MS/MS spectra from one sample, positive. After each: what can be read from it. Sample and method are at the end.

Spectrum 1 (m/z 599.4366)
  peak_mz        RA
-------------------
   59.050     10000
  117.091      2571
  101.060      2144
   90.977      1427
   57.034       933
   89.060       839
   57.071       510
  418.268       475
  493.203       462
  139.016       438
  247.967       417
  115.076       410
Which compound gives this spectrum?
Tentatively CC(O)COC(C)COC(C)COC(C)COC(C)COCC(C)OCC(C)OCC(C)OCC(C)OCC(C)O or a related isomer (C30H62O11, [M+H]+). Class: Organooxygen compounds. (p = 0.52). Retention 41.4 min.
Fragment ions: 117.091 C6H13O2+; 115.076 C6H11O2+; 101.060 C5H9O2+; 89.060 C4H9O2+; 59.050 C3H7O+; 57.071 C4H9+; 57.034 C3H5O+
Structure candidates for C30H62O11 [M+H]+, most likely first: PPG (10), CC(O)COC(C)COC(C)COC(C)COC(C)COC(C)COC(C)COC(C)COC(C)COC(C)CO: 30%; CC(O)COC(C)COC(C)COC(C)COC(C)COCC(C)OCC(C)OCC(C)OCC(C)OCC(C)O: 13%; not listed: 57%

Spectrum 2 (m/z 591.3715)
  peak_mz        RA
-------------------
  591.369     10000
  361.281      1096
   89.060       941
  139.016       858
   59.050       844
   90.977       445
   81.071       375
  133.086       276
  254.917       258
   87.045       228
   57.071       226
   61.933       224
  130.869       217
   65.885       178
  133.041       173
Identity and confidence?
Low-mass fragments fit 133.086 C6H13O3+, 89.060 C4H9O2+, 87.045 C4H7O2+, 81.071 C6H9+, 59.050 C3H7O+, 57.071 C4H9+. Possible markers: 133.086 (polyethylene glycol unit), 89.060 (polyethylene glycol unit). Retention 39.4 min.

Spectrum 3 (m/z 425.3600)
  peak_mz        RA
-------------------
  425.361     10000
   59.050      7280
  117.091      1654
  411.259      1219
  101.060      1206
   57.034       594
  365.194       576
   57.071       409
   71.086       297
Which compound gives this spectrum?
Low-mass fragments fit 117.091 C6H13O2+, 101.060 C5H9O2+. Retention 41.7 min.

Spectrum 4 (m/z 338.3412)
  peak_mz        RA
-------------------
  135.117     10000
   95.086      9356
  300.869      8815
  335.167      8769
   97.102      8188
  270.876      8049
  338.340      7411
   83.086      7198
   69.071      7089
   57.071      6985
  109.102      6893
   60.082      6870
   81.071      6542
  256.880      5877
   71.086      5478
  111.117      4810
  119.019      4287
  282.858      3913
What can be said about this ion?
Low-mass fragments fit 135.117 C10H15+, 111.117 C8H15+, 109.102 C8H13+, 97.102 C7H13+, 95.086 C7H11+, 83.086 C6H11+, 81.071 C6H9+, 71.086 C5H11+, 69.071 C5H9+, 60.082 C3H10N+. Retention 39.3 min.

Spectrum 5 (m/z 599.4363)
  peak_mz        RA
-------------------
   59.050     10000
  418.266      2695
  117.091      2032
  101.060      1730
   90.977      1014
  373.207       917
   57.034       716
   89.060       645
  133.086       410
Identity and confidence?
Tentatively CC(O)COC(C)COC(C)COC(C)COC(C)COCC(C)OCC(C)OCC(C)OCC(C)OCC(C)O or a related isomer (C30H62O11, [M+H]+). (p = 0.52). Retention 40.0 min.
Fragment ions: 373.207 C15H33O10+; 133.086 C6H13O3+; 117.091 C6H13O2+; 101.060 C5H9O2+; 89.060 C4H9O2+; 59.050 C3H7O+; 57.034 C3H5O+
Structure candidates for C30H62O11 [M+H]+, most likely first: PPG (10), CC(O)COC(C)COC(C)COC(C)COC(C)COC(C)COC(C)COC(C)COC(C)COC(C)CO: 30%; CC(O)COC(C)COC(C)COC(C)COC(C)COCC(C)OCC(C)OCC(C)OCC(C)OCC(C)O: 13%; not listed: 57%

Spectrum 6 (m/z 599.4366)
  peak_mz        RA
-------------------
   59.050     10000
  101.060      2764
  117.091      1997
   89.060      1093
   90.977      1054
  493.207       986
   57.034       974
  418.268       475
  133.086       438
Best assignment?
Tentatively CC(O)COC(C)COC(C)COC(C)COC(C)COCC(C)OCC(C)OCC(C)OCC(C)OCC(C)O or a related isomer (C30H62O11, [M+H]+). Class: Organooxygen compounds. (p = 0.52). Retention 39.4 min.
Fragment ions: 133.086 C6H13O3+; 117.091 C6H13O2+; 101.060 C5H9O2+; 89.060 C4H9O2+; 59.050 C3H7O+; 57.034 C3H5O+
Structure candidates for C30H62O11 [M+H]+, most likely first: PPG (10), CC(O)COC(C)COC(C)COC(C)COC(C)COC(C)COC(C)COC(C)COC(C)COC(C)CO: 30%; CC(O)COC(C)COC(C)COC(C)COC(C)COCC(C)OCC(C)OCC(C)OCC(C)OCC(C)O: 13%; not listed: 57%

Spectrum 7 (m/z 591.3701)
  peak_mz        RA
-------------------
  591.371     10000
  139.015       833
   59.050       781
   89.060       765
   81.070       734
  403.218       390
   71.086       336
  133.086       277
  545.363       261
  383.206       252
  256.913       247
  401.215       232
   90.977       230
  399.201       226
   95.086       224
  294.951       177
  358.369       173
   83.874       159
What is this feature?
Low-mass fragments fit 95.086 C7H11+, 89.060 C4H9O2+, 81.070 C6H9+, 71.086 C5H11+, 59.050 C3H7O+. Possible markers: 89.060 (polyethylene glycol unit). Retention 41.8 min.

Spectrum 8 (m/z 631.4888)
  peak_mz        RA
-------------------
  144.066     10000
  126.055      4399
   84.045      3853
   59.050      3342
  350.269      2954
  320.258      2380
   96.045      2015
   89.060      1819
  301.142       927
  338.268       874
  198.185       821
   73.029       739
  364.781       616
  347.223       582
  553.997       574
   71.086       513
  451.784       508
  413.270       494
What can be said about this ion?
Low-mass fragments fit 144.066 C6H10NO3+, 126.055 C6H8NO2+, 96.045 C5H6NO+, 89.060 C4H9O2+, 84.045 C4H6NO+, 71.086 C5H11+. Possible markers: 89.060 (polyethylene glycol unit), 84.045 (glutamate or glutamine fragment). Retention 37.5 min.

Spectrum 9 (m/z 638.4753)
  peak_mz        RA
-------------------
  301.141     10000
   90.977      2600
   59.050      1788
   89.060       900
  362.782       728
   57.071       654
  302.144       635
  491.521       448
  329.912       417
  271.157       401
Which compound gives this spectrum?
Ranked ion formulas (unconfirmed): C33H69NO8P+ (58% of fragment height). The first would be C33H68NO8P as [M+H]+. Assuming C33H69NO8P+: fragment formulas: 301.141 C11H26O7P+, 59.050 C3H7O+, 57.071 C4H9+. Retention 39.8 min.

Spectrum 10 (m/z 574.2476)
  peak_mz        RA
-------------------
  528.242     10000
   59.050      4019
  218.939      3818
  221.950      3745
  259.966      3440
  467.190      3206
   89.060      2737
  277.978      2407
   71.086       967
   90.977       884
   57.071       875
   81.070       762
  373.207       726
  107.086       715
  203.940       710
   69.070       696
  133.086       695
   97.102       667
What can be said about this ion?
Low-mass fragments fit 107.086 C8H11+, 97.102 C7H13+, 89.060 C4H9O2+, 81.070 C6H9+, 71.086 C5H11+, 69.070 C5H9+. Possible markers: 89.060 (polyethylene glycol unit). Retention 40.2 min.

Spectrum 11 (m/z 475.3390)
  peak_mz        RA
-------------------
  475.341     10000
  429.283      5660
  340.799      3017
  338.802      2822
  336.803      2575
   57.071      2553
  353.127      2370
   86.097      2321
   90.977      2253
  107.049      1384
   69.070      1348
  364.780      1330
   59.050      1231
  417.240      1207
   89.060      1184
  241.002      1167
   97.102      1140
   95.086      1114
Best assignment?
Low-mass fragments fit 107.049 C7H7O+, 97.102 C7H13+, 95.086 C7H11+, 89.060 C4H9O2+, 86.097 C5H12N+, 69.070 C5H9+. Possible markers: 89.060 (polyethylene glycol unit), 86.097 (leucine or isoleucine immonium). Retention 39.9 min.

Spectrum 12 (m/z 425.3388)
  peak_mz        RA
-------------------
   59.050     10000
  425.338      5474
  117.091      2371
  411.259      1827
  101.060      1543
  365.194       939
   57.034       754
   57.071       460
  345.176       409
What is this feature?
Low-mass fragments fit 117.091 C6H13O2+, 101.060 C5H9O2+. Retention 41.5 min.

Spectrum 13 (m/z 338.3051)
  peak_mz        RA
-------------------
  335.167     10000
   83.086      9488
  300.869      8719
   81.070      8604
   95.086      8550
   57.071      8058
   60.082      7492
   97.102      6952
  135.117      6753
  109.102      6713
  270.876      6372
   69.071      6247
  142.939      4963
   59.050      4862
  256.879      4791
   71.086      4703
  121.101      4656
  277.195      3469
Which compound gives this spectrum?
Ion formula C21H40NO2+; adduct and structure open. (p = 0.96). Retention 39.2 min.
Fragment ions: 135.117 C10H15+; 121.101 C9H13+; 109.102 C8H13+; 97.102 C7H13+; 95.086 C7H11+; 83.086 C6H11+; 81.070 C6H9+; 71.086 C5H11+; 69.071 C5H9+; 59.050 C3H7O+; 57.071 C4H9+

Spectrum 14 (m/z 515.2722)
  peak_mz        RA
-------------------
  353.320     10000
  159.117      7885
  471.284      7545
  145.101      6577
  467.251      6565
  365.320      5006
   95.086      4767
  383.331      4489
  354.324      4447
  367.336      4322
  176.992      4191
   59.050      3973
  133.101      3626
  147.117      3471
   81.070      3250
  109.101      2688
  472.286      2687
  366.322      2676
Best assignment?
Mass differences fit CO2 to 471.284. Low-mass fragments fit 147.117 C11H15+, 109.101 C8H13+, 95.086 C7H11+, 81.070 C6H9+. Retention 42.1 min.

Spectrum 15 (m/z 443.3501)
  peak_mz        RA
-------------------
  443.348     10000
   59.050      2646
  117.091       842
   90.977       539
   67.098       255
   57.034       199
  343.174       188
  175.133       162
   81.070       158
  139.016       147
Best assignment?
Low-mass fragments fit 117.091 C6H13O2+, 81.070 C6H9+. Retention 37.3 min.

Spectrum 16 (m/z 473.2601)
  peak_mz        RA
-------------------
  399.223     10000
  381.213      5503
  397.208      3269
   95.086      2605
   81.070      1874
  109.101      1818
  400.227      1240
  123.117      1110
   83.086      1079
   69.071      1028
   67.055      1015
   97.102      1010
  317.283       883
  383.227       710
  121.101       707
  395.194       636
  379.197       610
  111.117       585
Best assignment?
Low-mass fragments fit 123.117 C9H15+, 121.101 C9H13+, 111.117 C8H15+, 109.101 C8H13+, 97.102 C7H13+, 95.086 C7H11+, 83.086 C6H11+, 81.070 C6H9+, 69.071 C5H9+, 67.055 C5H7+. Ranked ion formulas (unconfirmed): C20H41O12+ (82% of fragment height). Retention 37.7 min.

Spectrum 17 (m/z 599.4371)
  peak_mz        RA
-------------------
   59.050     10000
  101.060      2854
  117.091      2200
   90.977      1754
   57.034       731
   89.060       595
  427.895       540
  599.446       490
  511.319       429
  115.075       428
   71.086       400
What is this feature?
Tentatively CC(O)COC(C)COC(C)COC(C)COC(C)COCC(C)OCC(C)OCC(C)OCC(C)OCC(C)O or a related isomer (C30H62O11, [M+H]+). (p = 0.52). Retention 37.6 min.
Fragment ions: 117.091 C6H13O2+; 115.075 C6H11O2+; 101.060 C5H9O2+; 89.060 C4H9O2+; 71.086 C5H11+; 59.050 C3H7O+; 57.034 C3H5O+
Structure candidates for C30H62O11 [M+H]+, most likely first: PPG (10), CC(O)COC(C)COC(C)COC(C)COC(C)COC(C)COC(C)COC(C)COC(C)COC(C)CO: 30%; CC(O)COC(C)COC(C)COC(C)COC(C)COCC(C)OCC(C)OCC(C)OCC(C)OCC(C)O: 13%; not listed: 57%

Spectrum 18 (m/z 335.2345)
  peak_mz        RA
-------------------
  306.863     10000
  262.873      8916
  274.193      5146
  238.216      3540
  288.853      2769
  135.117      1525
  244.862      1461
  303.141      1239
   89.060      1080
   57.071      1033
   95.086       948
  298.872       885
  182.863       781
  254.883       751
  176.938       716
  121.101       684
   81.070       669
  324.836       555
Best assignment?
Low-mass fragments fit 135.117 C10H15+, 121.101 C9H13+, 95.086 C7H11+, 89.060 C4H9O2+, 81.070 C6H9+. Retention 40.5 min.

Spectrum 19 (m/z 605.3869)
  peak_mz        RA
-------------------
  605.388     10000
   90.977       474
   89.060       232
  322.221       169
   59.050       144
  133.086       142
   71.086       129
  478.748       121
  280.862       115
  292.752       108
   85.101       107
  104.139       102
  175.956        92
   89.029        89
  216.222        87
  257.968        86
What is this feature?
Low-mass fragments fit 133.086 C6H13O3+, 89.060 C4H9O2+, 85.101 C6H13+, 71.086 C5H11+. Possible markers: 133.086 (polyethylene glycol unit), 89.060 (polyethylene glycol unit). Retention 41.4 min.

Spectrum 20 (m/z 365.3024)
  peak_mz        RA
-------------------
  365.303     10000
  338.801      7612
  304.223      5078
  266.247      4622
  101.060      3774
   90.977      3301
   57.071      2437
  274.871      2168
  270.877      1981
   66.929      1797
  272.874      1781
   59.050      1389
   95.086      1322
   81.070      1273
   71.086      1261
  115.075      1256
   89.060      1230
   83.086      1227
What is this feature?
Best ion formula, uncertain: C21H42NaO3+. Retention 38.2 min.

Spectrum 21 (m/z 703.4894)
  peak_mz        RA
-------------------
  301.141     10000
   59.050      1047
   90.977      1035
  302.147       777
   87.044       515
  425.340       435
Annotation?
Low-mass fragments fit 87.044 C4H7O2+, 59.050 C3H7O+. Ranked ion formulas (unconfirmed): C40H67N2O8+ (76% of fragment height). Retention 42.0 min.

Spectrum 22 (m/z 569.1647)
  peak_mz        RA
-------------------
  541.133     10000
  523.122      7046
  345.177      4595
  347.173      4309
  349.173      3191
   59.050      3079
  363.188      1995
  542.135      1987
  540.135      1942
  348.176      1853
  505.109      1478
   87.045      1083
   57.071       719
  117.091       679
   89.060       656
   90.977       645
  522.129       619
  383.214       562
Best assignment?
Low-mass fragments fit 117.091 C6H13O2+, 89.060 C4H9O2+, 87.045 C4H7O2+, 57.071 C4H9+. Retention 39.0 min.

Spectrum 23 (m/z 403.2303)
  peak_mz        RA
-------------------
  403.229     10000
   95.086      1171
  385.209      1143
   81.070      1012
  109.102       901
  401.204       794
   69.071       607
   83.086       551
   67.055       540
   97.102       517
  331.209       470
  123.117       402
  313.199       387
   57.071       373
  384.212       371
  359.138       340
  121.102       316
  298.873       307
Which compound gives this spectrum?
Low-mass fragments fit 123.117 C9H15+, 121.102 C9H13+, 109.102 C8H13+, 97.102 C7H13+, 95.086 C7H11+, 83.086 C6H11+, 81.070 C6H9+, 69.071 C5H9+, 67.055 C5H7+. Retention 41.9 min.

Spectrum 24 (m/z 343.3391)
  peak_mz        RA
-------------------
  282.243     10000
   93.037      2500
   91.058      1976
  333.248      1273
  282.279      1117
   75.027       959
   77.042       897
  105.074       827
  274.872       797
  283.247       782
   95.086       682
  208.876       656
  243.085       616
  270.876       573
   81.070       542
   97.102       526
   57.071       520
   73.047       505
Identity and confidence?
Low-mass fragments fit 97.102 C7H13+, 95.086 C7H11+, 81.070 C6H9+. Retention 38.7 min.

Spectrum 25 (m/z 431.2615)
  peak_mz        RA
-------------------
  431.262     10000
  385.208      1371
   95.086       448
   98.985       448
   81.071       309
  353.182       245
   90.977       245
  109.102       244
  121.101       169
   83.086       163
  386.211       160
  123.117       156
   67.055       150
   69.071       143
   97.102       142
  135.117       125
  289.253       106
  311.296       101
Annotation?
Low-mass fragments fit 135.117 C10H15+, 123.117 C9H15+, 121.101 C9H13+, 109.102 C8H13+, 97.102 C7H13+, 95.086 C7H11+, 83.086 C6H11+, 81.071 C6H9+, 69.071 C5H9+. Retention 42.0 min.

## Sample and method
Species: Vulcanidas insolatus
Instrument: Q Exactive
Preparation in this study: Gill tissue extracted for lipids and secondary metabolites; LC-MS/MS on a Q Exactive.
Material: gill tissue
Dataset: Bathymodiolus comp
